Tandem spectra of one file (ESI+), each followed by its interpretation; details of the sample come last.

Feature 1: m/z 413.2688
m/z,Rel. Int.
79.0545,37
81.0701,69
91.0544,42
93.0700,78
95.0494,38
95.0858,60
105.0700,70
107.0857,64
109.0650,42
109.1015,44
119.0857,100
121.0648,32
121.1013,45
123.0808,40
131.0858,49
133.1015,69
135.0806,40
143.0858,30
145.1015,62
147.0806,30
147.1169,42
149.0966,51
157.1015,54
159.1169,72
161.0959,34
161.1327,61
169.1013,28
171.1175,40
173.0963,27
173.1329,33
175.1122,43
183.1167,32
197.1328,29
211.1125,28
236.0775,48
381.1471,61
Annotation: Ion C26H37O4+, likely [M+H]+ of C26H36O4; structure open. Elutes at 9.3 min.
Fragment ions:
79.0545 C6H7+
81.0701 C6H9+
91.0544 C7H7+
93.0700 C7H9+
95.0494 C6H7O+
95.0858 C7H11+
105.0700 C8H9+
107.0857 C8H11+
109.0650 C7H9O+
109.1015 C8H13+
119.0857 C9H11+
121.0648 C8H9O+
121.1013 C9H13+
123.0808 C8H11O+
131.0858 C10H11+
133.1015 C10H13+
135.0806 C9H11O+
143.0858 C11H11+
145.1015 C11H13+
147.0806 C10H11O+
147.1169 C11H15+
149.0966 C10H13O+
157.1015 C12H13+
159.1169 C12H15+
161.0959 C11H13O+
161.1327 C12H17+
169.1013 C13H13+
171.1175 C13H15+
173.0963 C12H13O+
173.1329 C13H17+
175.1122 C12H15O+
183.1167 C14H15+
197.1328 C15H17+
211.1125 C15H15O+

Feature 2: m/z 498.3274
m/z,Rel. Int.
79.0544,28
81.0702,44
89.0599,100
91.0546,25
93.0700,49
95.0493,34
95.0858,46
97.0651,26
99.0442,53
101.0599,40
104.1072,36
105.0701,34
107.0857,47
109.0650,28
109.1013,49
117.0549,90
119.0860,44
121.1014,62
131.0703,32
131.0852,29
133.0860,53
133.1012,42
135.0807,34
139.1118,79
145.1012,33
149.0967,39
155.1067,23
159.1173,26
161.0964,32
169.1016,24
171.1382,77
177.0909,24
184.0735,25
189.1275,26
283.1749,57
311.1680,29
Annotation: Best ion formula, uncertain: C23H48NO10+. Elutes at 9.4 min.
Fragment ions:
79.0544 C6H7+
81.0702 C6H9+
89.0599 C4H9O2+
91.0546 C7H7+
93.0700 C7H9+
95.0493 C6H7O+
95.0858 C7H11+
97.0651 C6H9O+
99.0442 C5H7O2+
101.0599 C5H9O2+
104.1072 C5H14NO+
105.0701 C8H9+
107.0857 C8H11+
109.0650 C7H9O+
109.1013 C8H13+
117.0549 C5H9O3+
119.0860 C9H11+
121.1014 C9H13+
131.0703 C6H11O3+
131.0852 C10H11+
133.0860 C6H13O3+
133.1012 C10H13+
135.0807 C9H11O+
139.1118 C9H15O+
145.1012 C11H13+
149.0967 C10H13O+
155.1067 C9H15O2+
159.1173 C12H15+
161.0964 C11H13O+
169.1016 C13H13+
171.1382 C10H19O2+
177.0909 C11H13O2+
184.0735 C9H12O4+•
189.1275 C13H17O+
283.1749 C12H27O7+

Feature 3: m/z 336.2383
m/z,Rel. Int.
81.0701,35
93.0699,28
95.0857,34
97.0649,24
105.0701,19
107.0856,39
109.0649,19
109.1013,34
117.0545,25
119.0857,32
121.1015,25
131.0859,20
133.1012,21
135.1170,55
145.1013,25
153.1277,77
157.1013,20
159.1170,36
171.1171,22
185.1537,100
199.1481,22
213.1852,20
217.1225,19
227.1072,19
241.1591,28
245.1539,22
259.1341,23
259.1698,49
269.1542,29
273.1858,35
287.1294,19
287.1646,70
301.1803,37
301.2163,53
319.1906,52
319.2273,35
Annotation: Best ion formula, uncertain: C16H34NO6+. This ion alone may not settle the call. Elutes at 10.0 min.
Fragment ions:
81.0701 C6H9+
93.0699 C7H9+
95.0857 C7H11+
97.0649 C6H9O+
105.0701 C8H9+
107.0856 C8H11+
109.0649 C7H9O+
109.1013 C8H13+
117.0545 C5H9O3+
119.0857 C9H11+
121.1015 C9H13+
131.0859 C10H11+
133.1012 C10H13+
135.1170 C10H15+
145.1013 C11H13+
153.1277 C10H17O+
157.1013 C12H13+
159.1170 C12H15+
171.1171 C13H15+
185.1537 C11H21O2+
213.1852 C13H25O2+

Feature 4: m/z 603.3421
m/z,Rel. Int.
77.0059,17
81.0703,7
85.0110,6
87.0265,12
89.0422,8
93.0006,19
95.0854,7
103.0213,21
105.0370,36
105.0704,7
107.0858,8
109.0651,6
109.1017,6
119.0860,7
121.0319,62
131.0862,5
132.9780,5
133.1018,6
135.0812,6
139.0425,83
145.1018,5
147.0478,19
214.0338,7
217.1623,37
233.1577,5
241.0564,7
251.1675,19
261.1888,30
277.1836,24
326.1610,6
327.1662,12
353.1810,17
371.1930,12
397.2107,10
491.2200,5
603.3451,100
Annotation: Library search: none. Tentative formulas, best first: C28H51N4O8S+ (95% of fragment height). By mass alone: 145.1018 C11H13+, 133.1018 C10H13+, 131.0862 C10H11+, 119.0860 C9H11+, 109.1017 C8H13+, 109.0651 C7H9O+, 107.0858 C8H11+, 105.0704 C8H9+, 95.0854 C7H11+, 81.0703 C6H9+. Elutes at 10.1 min.

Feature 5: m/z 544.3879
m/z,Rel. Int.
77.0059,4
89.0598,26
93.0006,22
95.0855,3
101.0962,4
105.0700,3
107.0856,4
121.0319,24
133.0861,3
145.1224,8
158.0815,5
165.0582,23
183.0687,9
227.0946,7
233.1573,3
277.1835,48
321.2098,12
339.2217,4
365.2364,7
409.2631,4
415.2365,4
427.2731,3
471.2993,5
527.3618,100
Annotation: Ion C26H58NO8S+, likely [M+NH4]+ of C26H54O8S; structure open. Elutes at 10.1 min.
Fragment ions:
77.0059 C2H5OS+
89.0598 C4H9O2+
93.0006 C2H5O2S+
101.0962 C6H13O+
121.0319 C4H9O2S+
145.1224 C8H17O2+
158.0815 C7H12NO3+
165.0582 C6H13O3S+
183.0687 C6H15O4S+
227.0946 C8H19O5S+
277.1835 C14H29O3S+
471.2993 C22H47O8S+
527.3618 C26H55O8S+
Chance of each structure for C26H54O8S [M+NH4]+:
CCCCCCCCCCCCS(=O)(=O)OCCOCCOCCOCCOCCOCCCC (in silico): 8%
CCCCCCCCCCS(=O)(=O)CCOCCOCCOCCOCCOCCOCCCC (in silico): 7%
none of these: 85%

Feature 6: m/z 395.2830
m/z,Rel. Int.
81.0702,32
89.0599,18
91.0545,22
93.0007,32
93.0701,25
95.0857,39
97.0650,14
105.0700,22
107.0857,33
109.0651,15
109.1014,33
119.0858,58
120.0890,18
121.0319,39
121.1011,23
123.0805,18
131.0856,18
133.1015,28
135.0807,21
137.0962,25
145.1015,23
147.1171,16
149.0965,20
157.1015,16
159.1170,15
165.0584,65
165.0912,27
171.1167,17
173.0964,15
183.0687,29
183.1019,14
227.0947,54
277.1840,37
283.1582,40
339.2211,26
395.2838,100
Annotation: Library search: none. Tentative formulas, best first: C20H43O5S+ (100% of fragment height). Precursor loses C4H8 to 339.2211. By mass alone: 171.1167 C13H15+, 159.1170 C12H15+, 157.1015 C12H13+, 149.0965 C10H13O+, 147.1171 C11H15+, 145.1015 C11H13+, 137.0962 C9H13O+, 135.0807 C9H11O+, 133.1015 C10H13+, 131.0856 C10H11+, 123.0805 C8H11O+, 121.1011 C9H13+, 119.0858 C9H11+, 109.1014 C8H13+, 109.0651 C7H9O+, 107.0857 C8H11+, 105.0700 C8H9+, 97.0650 C6H9O+, 95.0857 C7H11+, 93.0701 C7H9+, 91.0545 C7H7+, 89.0599 C4H9O2+, 81.0702 C6H9+. Possible markers: 91.0545 (benzyl or tropylium), 89.0599 (polyethylene glycol unit). Elutes at 10.3 min.

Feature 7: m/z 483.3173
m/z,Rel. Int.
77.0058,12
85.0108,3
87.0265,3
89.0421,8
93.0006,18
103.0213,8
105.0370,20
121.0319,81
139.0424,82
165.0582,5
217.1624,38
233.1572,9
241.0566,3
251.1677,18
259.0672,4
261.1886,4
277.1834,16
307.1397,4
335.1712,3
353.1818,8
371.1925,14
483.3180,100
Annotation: Best ion formula, uncertain: C24H51O5S2+. Elutes at 10.5 min.
Fragment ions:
77.0058 C2H5OS+
89.0421 C4H9S+
93.0006 C2H5O2S+
103.0213 C4H7OS+
105.0370 C4H9OS+
121.0319 C4H9O2S+
139.0424 C4H11O3S+
165.0582 C6H13O3S+
217.1624 C12H25OS+
233.1572 C12H25O2S+
241.0566 C8H17O4S2+
251.1677 C12H27O3S+
259.0672 C8H19O5S2+
261.1886 C14H29O2S+
277.1834 C14H29O3S+
353.1818 C16H33O4S2+
371.1925 C16H35O5S2+
483.3180 C24H51O5S2+ (precursor)
Chance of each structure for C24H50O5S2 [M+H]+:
CCCCC(CC)COCCS(=O)CCOCCS(=O)CCOCC(CC)CCCC (in silico): 9%
CCCCCCCCOCCS(=O)CCOCCS(=O)CCOCCCCCCCC (in silico): 3%
none of these: 88%

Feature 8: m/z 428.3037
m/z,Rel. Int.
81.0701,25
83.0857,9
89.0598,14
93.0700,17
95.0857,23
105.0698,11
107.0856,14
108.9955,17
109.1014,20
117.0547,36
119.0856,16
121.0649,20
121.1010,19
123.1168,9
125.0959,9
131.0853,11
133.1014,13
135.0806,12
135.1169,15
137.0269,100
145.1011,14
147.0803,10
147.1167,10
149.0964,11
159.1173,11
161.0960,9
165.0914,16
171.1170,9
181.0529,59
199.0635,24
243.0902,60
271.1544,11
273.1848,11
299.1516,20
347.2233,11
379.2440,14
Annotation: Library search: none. No formula scored well. By mass alone: 171.1170 C13H15+, 165.0914 C10H13O2+, 159.1173 C12H15+, 149.0964 C10H13O+, 147.1167 C11H15+, 145.1011 C11H13+, 135.1169 C10H15+, 135.0806 C9H11O+, 133.1014 C10H13+, 131.0853 C10H11+, 125.0959 C8H13O+, 123.1168 C9H15+, 121.1010 C9H13+, 121.0649 C8H9O+, 119.0856 C9H11+, 117.0547 C5H9O3+, 109.1014 C8H13+, 107.0856 C8H11+, 105.0698 C8H9+, 95.0857 C7H11+, 93.0700 C7H9+, 89.0598 C4H9O2+, 83.0857 C6H11+, 81.0701 C6H9+. Elutes at 10.6 min.

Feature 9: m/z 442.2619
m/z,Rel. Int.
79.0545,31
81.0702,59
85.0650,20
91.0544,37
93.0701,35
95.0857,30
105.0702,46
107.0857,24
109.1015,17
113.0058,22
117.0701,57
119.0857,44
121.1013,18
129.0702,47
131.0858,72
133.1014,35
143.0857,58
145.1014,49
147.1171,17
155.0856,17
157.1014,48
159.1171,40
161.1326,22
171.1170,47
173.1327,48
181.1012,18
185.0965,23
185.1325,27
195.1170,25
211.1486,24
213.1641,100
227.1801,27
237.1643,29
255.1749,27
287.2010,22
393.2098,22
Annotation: Ion C23H40NO5S+, likely [M+NH4]+ of C23H36O5S; structure open. Elutes at 10.6 min.
Fragment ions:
79.0545 C6H7+
81.0702 C6H9+
85.0650 C5H9O+
91.0544 C7H7+
93.0701 C7H9+
95.0857 C7H11+
105.0702 C8H9+
107.0857 C8H11+
109.1015 C8H13+
113.0058 C5H5OS+
117.0701 C9H9+
119.0857 C9H11+
121.1013 C9H13+
129.0702 C10H9+
131.0858 C10H11+
133.1014 C10H13+
143.0857 C11H11+
145.1014 C11H13+
147.1171 C11H15+
155.0856 C12H11+
157.1014 C12H13+
159.1171 C12H15+
161.1326 C12H17+
171.1170 C13H15+
173.1327 C13H17+
181.1012 C14H13+
185.0965 C13H13O+
185.1325 C14H17+
195.1170 C15H15+
211.1486 C16H19+
213.1641 C16H21+
227.1801 C17H23+
237.1643 C18H21+
287.2010 C19H27O2+
393.2098 C22H33O4S+

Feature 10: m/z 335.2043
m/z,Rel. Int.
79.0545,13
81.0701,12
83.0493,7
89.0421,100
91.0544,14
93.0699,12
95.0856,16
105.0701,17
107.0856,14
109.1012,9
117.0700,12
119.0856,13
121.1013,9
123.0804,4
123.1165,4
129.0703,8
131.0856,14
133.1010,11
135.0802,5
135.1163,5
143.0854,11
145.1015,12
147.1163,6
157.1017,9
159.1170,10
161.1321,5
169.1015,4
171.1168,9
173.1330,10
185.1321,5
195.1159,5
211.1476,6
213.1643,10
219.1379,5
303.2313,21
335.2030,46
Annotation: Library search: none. Tentative formulas, best first: C20H31O2S+ (100% of fragment height). By mass alone: 173.1330 C13H17+, 171.1168 C13H15+, 159.1170 C12H15+, 157.1017 C12H13+, 145.1015 C11H13+, 143.0854 C11H11+, 135.0802 C9H11O+, 133.1010 C10H13+, 131.0856 C10H11+, 129.0703 C10H9+, 121.1013 C9H13+, 119.0856 C9H11+, 117.0700 C9H9+, 109.1012 C8H13+, 107.0856 C8H11+, 105.0701 C8H9+, 95.0856 C7H11+, 93.0699 C7H9+, 91.0544 C7H7+, 83.0493 C5H7O+, 81.0701 C6H9+, 79.0545 C6H7+. Elutes at 10.8 min.

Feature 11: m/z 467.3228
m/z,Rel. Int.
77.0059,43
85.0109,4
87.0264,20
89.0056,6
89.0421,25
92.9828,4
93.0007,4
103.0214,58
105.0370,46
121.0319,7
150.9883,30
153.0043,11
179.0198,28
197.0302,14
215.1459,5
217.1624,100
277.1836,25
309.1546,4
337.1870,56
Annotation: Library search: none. Tentative formulas, best first: C24H51O4S2+ (97% of fragment height). Elutes at 11.3 min.

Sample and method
Source given for the study: Ocean Environmental Samples
Mass spectrometer: Q Exactive
This injection: method: Q Exactive
Dataset: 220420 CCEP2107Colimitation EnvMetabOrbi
